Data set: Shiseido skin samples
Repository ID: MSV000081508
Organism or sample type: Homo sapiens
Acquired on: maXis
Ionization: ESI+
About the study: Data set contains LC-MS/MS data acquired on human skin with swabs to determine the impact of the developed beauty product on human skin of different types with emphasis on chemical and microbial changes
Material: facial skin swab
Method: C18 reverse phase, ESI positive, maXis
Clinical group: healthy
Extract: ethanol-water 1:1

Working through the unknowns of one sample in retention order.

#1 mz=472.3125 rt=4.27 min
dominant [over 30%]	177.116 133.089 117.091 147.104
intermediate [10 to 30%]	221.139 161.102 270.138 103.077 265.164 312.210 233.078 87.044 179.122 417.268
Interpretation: Low-mass fragments fit 103.077 C5H11O2+, 87.044 C4H7O2+.

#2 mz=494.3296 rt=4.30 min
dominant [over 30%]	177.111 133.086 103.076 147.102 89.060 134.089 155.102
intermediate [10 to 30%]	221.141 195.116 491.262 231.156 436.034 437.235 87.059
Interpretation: Low-mass fragments fit 89.060 C4H9O2+. Often a marker: 89.060 (polyethylene glycol unit); isomers are possible.

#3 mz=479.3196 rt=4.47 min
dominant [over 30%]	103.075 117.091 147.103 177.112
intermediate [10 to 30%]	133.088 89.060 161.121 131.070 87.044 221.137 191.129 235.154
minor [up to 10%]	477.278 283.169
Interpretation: Low-mass fragments fit 89.060 C4H9O2+, 87.044 C4H7O2+. Often a marker: 89.060 (polyethylene glycol unit); isomers are possible.

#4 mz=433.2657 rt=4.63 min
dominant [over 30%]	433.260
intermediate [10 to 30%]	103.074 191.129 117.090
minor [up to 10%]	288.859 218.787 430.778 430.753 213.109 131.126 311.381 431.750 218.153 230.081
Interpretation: Unassigned.

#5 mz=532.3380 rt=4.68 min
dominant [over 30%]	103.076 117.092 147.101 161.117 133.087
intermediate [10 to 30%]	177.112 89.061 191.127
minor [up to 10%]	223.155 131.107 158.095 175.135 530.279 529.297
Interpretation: Low-mass fragments fit 89.061 C4H9O2+. Often a marker: 89.061 (polyethylene glycol unit); isomers are possible. Candidate ion formulas, none certain: C27H51NO7P+, score 0.20; C25H52NNaO7P+, score 0.11.

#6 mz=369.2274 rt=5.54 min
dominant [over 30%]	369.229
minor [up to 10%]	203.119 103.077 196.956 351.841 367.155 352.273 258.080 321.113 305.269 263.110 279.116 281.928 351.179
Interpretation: Tentative composition C18H34NaO6+. This ion alone may not settle the call.

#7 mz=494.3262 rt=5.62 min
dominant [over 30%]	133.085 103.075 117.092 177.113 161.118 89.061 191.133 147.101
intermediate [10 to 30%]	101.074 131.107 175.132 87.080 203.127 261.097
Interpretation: Low-mass fragments fit 89.061 C4H9O2+. Often a marker: 89.061 (polyethylene glycol unit); isomers are possible. Candidate ion formulas, none certain: C24H49NO7P+, score 0.26.

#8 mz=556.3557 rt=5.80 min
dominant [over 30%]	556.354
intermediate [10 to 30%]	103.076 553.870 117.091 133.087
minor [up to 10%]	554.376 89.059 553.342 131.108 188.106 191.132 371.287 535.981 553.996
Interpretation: Low-mass fragments fit 131.108 C7H15O2+, 89.059 C4H9O2+. Often a marker: 89.059 (polyethylene glycol unit); isomers are possible.

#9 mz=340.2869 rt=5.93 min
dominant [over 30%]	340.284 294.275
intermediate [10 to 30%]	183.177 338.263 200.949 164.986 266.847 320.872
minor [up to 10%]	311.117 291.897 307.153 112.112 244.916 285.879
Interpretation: Tentative composition C20H38NO3+. This scan alone may not settle the call. Some main peaks are unassigned, so the spectrum may be mixed.

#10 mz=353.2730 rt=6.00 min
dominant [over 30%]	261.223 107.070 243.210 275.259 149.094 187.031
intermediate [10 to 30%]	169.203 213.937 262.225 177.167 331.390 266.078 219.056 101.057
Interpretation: Tentative composition C21H37O4+. This spectrum alone may not be enough to confirm it.

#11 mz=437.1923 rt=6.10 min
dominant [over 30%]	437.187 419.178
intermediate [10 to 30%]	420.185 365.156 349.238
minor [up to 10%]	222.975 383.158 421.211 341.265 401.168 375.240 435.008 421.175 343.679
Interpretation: Candidate ion formulas, none certain: C21H29N2O8+, score 0.39; C19H30N2NaO8+, score 0.17.

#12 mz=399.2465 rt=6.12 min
dominant [over 30%]	319.286 [C18H39O4+ loss of HPO3] 283.264 151.096 [C6H15O4+]
intermediate [10 to 30%]	320.285 381.165 152.101 199.081 397.256 399.247 [precursor] 341.275
minor [up to 10%]	321.234 321.297 225.153 319.215
Interpretation: Likely Tri(butoxyethyl)phosphate, CCCCOCCOP(=O)(OCCOCCCC)OCCOCCCC (C18H39O7P, [M+H]+). This scan alone may not settle the call. Estimated probability 0.72.
Chance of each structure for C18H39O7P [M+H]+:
  Tri(butoxyethyl)phosphate, CCCCOCCOP(=O)(OCCOCCCC)OCCOCCCC 0.72
  none of these 0.28

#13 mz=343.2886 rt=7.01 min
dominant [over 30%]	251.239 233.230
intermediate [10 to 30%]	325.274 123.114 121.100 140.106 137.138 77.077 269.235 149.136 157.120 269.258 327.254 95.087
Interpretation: Ion formula C20H39O4+; adduct and structure open. This scan alone may not settle the call. Some main peaks are unassigned, so the spectrum may be mixed.

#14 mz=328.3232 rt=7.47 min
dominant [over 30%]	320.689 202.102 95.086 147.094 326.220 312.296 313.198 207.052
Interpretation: Tentative composition C20H42NO2+. This scan alone may not settle the call. Some main peaks are unassigned, so the spectrum may be mixed.

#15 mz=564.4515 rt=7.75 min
dominant [over 30%]	309.279 [C20H37O2+] 564.451 [precursor]
intermediate [10 to 30%]	310.279 547.425 [C30H59O8+ loss of NH3]
minor [up to 10%]	548.419 [C29H58NO8+ loss of CH4] 133.089 177.111 97.105 561.862 210.118 309.387 283.281 163.146 562.371
Interpretation: [M+NH4]+ of C30H58O8; a weak lead is CCCCCCCCC=CCCCCCCCC(=O)OCCOCCOCCOCCOCCOCCO or something close to it. Class: Fatty Acyls. This scan alone may not settle the call. Estimated probability 0.69.
Chance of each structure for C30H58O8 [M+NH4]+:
  CCCCCCCCC=CCCCCCCCC(=O)OCCOCCOCCOCCOCCOCCO 0.69
  none of these 0.31

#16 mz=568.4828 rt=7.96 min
dominant [over 30%]	568.476 [precursor] 551.456 [C30H63O8+ loss of NH3]
intermediate [10 to 30%]	552.449 [C29H62NO8+ loss of CH4] 327.202 [C14H31O8+] 133.090
minor [up to 10%]	311.303 553.452 232.131 549.248 160.987 127.164 178.113 309.278 [C20H37O2+] 285.280 [C18H37O2+]
Interpretation: Ion formula C30H66NO8+; adduct and structure open. Class: Organooxygen compounds. This scan alone may not settle the call. Estimated probability 0.90.

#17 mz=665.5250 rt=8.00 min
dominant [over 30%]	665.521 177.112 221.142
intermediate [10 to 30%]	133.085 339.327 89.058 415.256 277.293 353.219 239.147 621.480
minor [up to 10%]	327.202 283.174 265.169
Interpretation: Candidate ion formulas, none certain: C35H74N2O7P+, score 0.13.

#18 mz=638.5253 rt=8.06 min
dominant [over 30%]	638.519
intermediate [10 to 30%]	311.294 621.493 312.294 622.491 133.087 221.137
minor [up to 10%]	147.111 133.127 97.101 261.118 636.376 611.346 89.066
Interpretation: Low-mass fragments fit 147.111 C6H15N2O2+, 97.101 C7H13+.

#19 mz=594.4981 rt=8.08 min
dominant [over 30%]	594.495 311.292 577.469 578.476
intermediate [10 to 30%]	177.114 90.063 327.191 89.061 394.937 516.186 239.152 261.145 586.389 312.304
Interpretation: Neutral losses: NH3 to 577.469. Low-mass fragments fit 89.061 C4H9O2+. Often a marker: 89.061 (polyethylene glycol unit); isomers are possible.

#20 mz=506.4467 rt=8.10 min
dominant [over 30%]	489.412 [C28H57O6+ loss of NH3] 490.426
minor [up to 10%]	177.111 311.292 312.301 491.424 175.101 89.059 349.943 285.224 109.102 [C8H13+] 234.810 241.067 203.165 [C11H23O3+]
Interpretation: Tentative composition C28H60NO6+. This scan alone may not settle the call. Estimated probability 0.70.
Chance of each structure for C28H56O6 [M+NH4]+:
  CCCCCCCCC=CCCCCCCCCOCCOCCOCCOCCOCCO 0.37
  none of these 0.63

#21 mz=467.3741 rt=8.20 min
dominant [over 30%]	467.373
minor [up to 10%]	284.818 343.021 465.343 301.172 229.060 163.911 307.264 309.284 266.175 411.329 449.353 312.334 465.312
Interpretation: Tentative composition C26H52NaO5+. This ion alone may not settle the call.

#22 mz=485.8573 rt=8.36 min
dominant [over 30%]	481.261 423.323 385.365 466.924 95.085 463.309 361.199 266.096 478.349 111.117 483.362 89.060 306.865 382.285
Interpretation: Low-mass fragments fit 111.117 C8H15+, 89.060 C4H9O2+. Often a marker: 89.060 (polyethylene glycol unit); isomers are possible.

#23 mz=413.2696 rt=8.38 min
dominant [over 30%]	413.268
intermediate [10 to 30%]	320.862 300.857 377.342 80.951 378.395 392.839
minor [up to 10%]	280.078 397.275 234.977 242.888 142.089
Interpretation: Tentative composition C24H38NaO4+. This scan alone may not settle the call.

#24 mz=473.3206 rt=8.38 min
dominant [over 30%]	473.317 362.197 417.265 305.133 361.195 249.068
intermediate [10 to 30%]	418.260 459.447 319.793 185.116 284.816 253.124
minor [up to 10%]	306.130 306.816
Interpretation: Ion formula C29H46O3P+; adduct and structure open. This scan alone may not settle the call.

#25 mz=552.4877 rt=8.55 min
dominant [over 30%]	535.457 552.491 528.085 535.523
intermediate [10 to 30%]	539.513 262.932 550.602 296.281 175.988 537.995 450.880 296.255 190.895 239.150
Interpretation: Tentative composition C30H66NO7+. This scan alone may not settle the call. Some main peaks are unassigned, so the spectrum may be mixed.

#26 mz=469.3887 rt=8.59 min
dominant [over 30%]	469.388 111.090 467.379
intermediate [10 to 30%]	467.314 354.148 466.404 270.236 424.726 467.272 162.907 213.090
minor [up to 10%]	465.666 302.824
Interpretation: Tentative composition C26H54NaO5+. This ion alone may not settle the call. Some main peaks are unassigned, so the spectrum may be mixed.

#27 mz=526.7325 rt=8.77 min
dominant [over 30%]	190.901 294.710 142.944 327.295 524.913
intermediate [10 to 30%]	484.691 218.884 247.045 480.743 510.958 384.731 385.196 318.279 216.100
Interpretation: Reads as inorganic or metal-containing ion. This scan alone may not settle the call. Estimated probability 0.66.

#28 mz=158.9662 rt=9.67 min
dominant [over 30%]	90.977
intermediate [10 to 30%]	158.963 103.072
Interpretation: Probably not a sample metabolite as such: salt cluster ion, C2H2O4Na3+. This scan alone may not settle the call. Estimated probability 0.94.

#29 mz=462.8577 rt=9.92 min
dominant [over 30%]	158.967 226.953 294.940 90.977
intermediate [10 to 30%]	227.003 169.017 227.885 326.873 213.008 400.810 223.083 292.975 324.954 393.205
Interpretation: Candidate ion formulas, none certain: C8H9BrNaO12S2+, score 0.70. The first would be C8H9BrO12S2 as [M+Na]+. Under C8H9BrNaO12S2+: main product ions: 326.873 C4NaO12S2+, 324.954 C5H9O12S2+, 292.975 C6H6NaO12+, 213.008 C5H9O7S+, 169.017 C4H9O5S+.

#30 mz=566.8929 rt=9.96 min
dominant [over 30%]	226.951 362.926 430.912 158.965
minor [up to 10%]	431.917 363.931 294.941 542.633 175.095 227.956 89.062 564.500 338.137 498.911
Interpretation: Reads as inorganic or metal-containing ion. Estimated probability 0.80.
